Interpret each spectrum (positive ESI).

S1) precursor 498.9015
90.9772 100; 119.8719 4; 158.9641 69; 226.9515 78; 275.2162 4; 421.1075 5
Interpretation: Probably not a sample metabolite as such: salt cluster ion, C7H3O10F6Na6+. (p = 0.96). RT 535 s.

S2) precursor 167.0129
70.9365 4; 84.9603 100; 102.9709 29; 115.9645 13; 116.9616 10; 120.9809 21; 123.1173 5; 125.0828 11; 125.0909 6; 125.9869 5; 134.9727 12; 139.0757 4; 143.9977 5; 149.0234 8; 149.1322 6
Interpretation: Likely inorganic or metal-containing ion. (p = 0.80). RT 460 s.

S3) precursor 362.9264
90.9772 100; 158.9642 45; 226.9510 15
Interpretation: Probably not a sample metabolite as such: salt cluster ion, C5H5O10Na6+. (p = 0.94). RT 521 s.

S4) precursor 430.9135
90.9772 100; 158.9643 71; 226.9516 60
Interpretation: Probably not a sample metabolite as such: salt cluster ion, C6H6O12Na7+. (p = 0.84). RT 472 s.

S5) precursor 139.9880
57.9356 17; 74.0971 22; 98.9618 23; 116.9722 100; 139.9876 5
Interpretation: Likely inorganic or metal-containing ion. A better scan would help confirm this. (p = 0.78). RT 478 s.

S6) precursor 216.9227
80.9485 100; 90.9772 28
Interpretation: Probably not a sample metabolite as such: salt cluster ion, C2H2O4ClNa4+. (p = 0.97). RT 516 s.

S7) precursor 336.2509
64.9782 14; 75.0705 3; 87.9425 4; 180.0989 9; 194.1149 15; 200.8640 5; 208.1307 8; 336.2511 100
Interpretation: Best ion formula, uncertain: C18H35NNaO3+. A better scan would help confirm this. RT 473 s.

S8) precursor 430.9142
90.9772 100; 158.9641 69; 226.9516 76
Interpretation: Probably not a sample metabolite as such: salt cluster ion, C6H6O12Na7+. (p = 0.84). RT 513 s.

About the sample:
Mass spectrometer: Q Exactive
Dose: 10 ug/ml
Dataset: samples run for paper
Keywords: negative mode
MassIVE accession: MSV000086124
